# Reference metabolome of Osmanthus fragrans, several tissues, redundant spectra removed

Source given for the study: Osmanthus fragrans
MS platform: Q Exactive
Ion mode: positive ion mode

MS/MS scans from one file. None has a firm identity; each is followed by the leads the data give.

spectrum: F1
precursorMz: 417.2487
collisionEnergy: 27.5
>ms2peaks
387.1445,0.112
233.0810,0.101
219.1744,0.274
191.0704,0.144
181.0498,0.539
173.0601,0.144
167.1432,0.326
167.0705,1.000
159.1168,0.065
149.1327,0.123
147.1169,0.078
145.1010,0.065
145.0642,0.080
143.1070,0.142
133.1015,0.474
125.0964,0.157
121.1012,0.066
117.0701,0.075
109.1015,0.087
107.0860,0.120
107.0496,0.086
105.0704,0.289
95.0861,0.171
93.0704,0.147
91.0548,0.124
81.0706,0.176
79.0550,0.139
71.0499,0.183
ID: Fragments: 181.0498 C9H9O4+, 167.1432 C11H19O+, 167.0705 C9H11O3+, 133.1015 C10H13+. C21H37O8+; most likely C21H36O8 as [M+H]+. No structure assigned. Estimated probability 0.84.

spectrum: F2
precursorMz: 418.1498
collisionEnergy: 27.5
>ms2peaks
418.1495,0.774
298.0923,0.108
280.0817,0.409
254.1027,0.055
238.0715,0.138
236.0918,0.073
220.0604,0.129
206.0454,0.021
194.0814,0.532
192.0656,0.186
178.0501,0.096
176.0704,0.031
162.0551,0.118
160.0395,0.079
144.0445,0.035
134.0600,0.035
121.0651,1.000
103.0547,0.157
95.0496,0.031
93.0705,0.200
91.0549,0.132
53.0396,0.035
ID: C21H24NO8+; most likely C21H23NO8 as [M+H]+. No structure assigned. Estimated probability 0.84.

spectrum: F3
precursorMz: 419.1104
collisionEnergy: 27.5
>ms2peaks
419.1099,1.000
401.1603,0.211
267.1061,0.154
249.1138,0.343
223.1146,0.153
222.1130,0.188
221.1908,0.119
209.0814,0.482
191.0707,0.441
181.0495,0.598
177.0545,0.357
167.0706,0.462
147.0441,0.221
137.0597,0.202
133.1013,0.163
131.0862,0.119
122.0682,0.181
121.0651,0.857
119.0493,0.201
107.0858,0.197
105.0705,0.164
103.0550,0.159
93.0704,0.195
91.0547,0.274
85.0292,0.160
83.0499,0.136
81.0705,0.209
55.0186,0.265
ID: Fragments with one fitting formula: 133.1013 C10H13+, 121.0651 C8H9O+, 107.0858 C8H11+, 105.0705 C8H9+, 103.0550 C8H7+, 93.0704 C7H9+, 91.0547 C7H7+, 81.0705 C6H9+. Possible markers: 91.0547 (benzyl or tropylium). Formula: undetermined. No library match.

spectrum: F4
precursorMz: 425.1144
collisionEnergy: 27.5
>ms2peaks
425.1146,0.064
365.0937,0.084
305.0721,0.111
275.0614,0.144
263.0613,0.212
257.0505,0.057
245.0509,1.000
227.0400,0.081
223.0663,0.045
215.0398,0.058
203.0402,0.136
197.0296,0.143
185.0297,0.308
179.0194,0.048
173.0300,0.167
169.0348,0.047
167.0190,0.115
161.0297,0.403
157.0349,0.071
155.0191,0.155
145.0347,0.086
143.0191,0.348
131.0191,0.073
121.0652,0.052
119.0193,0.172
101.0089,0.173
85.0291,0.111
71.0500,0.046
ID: Precursor loses C6H10O5 to 263.0613, C6H12O6 to 245.0509, C12H20O10 to 101.0089. Fragments with one fitting formula: 121.0652 C8H9O+, 85.0291 C4H5O2+. Formula candidates: C20H22N2NaO5S+, score 0.11. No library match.

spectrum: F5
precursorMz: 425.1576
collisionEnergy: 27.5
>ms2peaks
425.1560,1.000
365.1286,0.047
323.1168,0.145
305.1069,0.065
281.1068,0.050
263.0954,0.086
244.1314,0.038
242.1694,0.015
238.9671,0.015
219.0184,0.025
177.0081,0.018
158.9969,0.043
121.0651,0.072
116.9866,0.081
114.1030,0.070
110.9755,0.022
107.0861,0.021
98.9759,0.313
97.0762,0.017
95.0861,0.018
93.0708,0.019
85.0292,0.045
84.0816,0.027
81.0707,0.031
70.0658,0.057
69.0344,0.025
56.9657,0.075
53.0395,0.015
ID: Fragments with one fitting formula: 121.0651 C8H9O+, 114.1030 C5H12N3+, 107.0861 C8H11+, 97.0762 C5H9N2+, 95.0861 C7H11+, 70.0658 C4H8N+. Possible markers: 70.0658 (proline immonium). Formula: undetermined. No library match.

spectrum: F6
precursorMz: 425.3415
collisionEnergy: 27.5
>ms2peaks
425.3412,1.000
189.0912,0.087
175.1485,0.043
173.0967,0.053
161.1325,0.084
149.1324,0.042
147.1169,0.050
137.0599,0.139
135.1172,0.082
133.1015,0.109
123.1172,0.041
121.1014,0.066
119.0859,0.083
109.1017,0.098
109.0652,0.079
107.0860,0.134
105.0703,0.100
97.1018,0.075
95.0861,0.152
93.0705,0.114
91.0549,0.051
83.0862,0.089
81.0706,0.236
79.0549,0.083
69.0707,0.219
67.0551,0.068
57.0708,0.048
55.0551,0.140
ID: Main product ions: 95.0861 C7H11+, 81.0706 C6H9+, 69.0707 C5H9+. Likely stigmasta-4,22-diene-3,6-dione, CCC(C=CC(C)C1CCC2C3CC(=O)C4=CC(=O)CCC4(C)C3CCC12C)C(C)C (C29H44O2, [M+H]+). Estimated probability 0.73.
Structure candidates for C29H44O2 [M+H]+, most likely first: stigmasta-4,22-diene-3,6-dione, CCC(C=CC(C)C1CCC2C3CC(=O)C4=CC(=O)CCC4(C)C3CCC12C)C(C)C, p=0.73; none of these, p=0.27

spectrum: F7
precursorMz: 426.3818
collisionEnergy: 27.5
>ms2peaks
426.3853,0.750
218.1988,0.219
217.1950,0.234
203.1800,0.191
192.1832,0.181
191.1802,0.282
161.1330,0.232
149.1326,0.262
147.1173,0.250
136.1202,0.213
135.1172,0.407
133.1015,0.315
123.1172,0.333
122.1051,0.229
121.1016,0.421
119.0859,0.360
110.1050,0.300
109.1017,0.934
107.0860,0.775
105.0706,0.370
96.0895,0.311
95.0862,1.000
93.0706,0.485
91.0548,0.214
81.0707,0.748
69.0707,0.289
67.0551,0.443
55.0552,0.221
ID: Fragments with one fitting formula: 135.1172 C10H15+, 121.1016 C9H13+, 119.0859 C9H11+, 109.1017 C8H13+, 107.0860 C8H11+, 105.0706 C8H9+, 95.0862 C7H11+, 93.0706 C7H9+. Formula: undetermined. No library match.

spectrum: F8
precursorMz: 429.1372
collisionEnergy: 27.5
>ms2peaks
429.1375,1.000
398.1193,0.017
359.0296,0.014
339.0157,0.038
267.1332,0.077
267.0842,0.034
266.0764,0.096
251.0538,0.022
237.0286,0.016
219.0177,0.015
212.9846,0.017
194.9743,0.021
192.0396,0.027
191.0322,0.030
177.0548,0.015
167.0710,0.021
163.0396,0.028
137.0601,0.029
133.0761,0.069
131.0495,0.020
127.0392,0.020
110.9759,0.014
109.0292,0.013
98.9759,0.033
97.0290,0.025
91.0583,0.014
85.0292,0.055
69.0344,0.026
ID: Precursor loses C6H10O5 to 267.0842. Best ion formula, uncertain: C17H26NaO11+. Estimated probability 0.57.

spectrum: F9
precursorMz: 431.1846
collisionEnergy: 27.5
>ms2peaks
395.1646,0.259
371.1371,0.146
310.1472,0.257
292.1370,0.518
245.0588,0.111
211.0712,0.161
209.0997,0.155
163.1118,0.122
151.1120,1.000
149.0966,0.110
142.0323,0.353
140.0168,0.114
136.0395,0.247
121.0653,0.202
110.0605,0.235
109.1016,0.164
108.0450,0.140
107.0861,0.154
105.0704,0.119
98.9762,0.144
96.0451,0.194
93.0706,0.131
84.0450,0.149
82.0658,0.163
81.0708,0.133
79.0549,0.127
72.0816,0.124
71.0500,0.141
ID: Precursor loses 2 H2O to 395.1646. Formula candidates: C19H31N2O7S+, score 0.73. The first would be C19H30N2O7S as [M+H]+. Under C19H31N2O7S+: fragments: 395.1646 C19H27N2O5S+, 310.1472 C16H24NO3S+, 292.1370 C16H22NO2S+, 151.1120 C10H15O+, 142.0323 C6H8NOS+, 136.0395 C7H6NO2+. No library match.

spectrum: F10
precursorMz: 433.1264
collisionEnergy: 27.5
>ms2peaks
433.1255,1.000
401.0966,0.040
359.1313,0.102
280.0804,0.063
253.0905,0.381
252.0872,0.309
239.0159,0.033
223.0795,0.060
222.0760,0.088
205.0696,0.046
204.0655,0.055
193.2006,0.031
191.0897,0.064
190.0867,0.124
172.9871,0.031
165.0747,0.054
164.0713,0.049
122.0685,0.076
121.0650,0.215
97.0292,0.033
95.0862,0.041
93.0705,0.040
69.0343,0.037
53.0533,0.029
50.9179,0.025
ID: Fragments with one fitting formula: 121.0650 C8H9O+, 95.0862 C7H11+, 93.0705 C7H9+. Formula: undetermined. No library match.

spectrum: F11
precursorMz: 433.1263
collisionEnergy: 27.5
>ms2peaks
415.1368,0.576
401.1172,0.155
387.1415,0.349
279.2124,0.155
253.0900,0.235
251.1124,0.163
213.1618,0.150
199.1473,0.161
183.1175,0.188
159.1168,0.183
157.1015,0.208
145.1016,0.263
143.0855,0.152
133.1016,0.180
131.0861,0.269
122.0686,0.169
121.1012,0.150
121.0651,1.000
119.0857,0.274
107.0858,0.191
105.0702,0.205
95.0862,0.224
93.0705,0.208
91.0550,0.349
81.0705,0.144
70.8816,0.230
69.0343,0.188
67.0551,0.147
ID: Fragments with one fitting formula: 157.1015 C12H13+, 145.1016 C11H13+, 131.0861 C10H11+, 121.0651 C8H9O+, 119.0857 C9H11+, 105.0702 C8H9+, 95.0862 C7H11+, 93.0705 C7H9+. Formula: undetermined. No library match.

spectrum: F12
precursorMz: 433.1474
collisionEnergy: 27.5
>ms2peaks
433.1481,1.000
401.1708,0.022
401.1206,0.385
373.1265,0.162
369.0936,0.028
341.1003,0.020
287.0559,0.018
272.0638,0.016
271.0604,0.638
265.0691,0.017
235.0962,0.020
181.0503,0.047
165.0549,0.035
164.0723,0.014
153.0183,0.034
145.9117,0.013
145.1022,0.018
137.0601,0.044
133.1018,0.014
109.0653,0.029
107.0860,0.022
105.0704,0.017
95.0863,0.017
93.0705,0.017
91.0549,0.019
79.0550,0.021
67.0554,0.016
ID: Precursor loses C2H4O2 to 373.1265. Fragments with one fitting formula: 137.0601 C8H9O2+. Formula: undetermined. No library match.

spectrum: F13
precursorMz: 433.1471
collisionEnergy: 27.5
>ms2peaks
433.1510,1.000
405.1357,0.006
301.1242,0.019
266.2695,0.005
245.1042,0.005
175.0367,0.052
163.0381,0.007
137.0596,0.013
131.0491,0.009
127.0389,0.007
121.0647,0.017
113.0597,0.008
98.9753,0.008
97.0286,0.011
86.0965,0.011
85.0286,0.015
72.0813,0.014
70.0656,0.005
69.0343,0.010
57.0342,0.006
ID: Fragments with one fitting formula: 131.0491 C9H7O+, 127.0389 C6H7O3+, 121.0647 C8H9O+, 113.0597 C6H9O2+, 97.0286 C5H5O2+, 86.0965 C5H12N+, 85.0286 C4H5O2+, 72.0813 C4H10N+. Possible markers: 86.0965 (leucine or isoleucine immonium). Formula: undetermined. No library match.

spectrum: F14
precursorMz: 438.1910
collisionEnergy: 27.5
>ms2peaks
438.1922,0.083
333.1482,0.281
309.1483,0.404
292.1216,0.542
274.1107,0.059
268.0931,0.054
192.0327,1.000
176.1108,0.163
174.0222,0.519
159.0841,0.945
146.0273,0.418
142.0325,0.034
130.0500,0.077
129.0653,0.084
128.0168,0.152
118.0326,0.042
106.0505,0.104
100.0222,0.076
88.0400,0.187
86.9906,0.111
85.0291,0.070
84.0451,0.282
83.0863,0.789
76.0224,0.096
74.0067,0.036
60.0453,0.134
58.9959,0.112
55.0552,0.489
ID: Precursor loses C5H7NO3 to 309.1483. Fragments with one fitting formula: 130.0500 C5H8NO3+, 106.0505 C3H8NO3+, 88.0400 C3H6NO2+, 85.0291 C4H5O2+, 84.0451 C4H6NO+, 83.0863 C6H11+. Possible markers: 84.0451 (glutamate or glutamine fragment). Formula candidates: C17H32N3O8S+, score 0.10. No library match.

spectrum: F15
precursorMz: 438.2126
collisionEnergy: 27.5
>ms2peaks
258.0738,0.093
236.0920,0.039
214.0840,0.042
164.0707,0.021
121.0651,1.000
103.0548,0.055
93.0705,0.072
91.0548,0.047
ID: Peaks explained: 121.0651 C8H9O+, 103.0548 C8H7+, 93.0705 C7H9+, 91.0548 C7H7+. Best ion formula, uncertain: C22H32NO8+. Estimated probability 0.58.
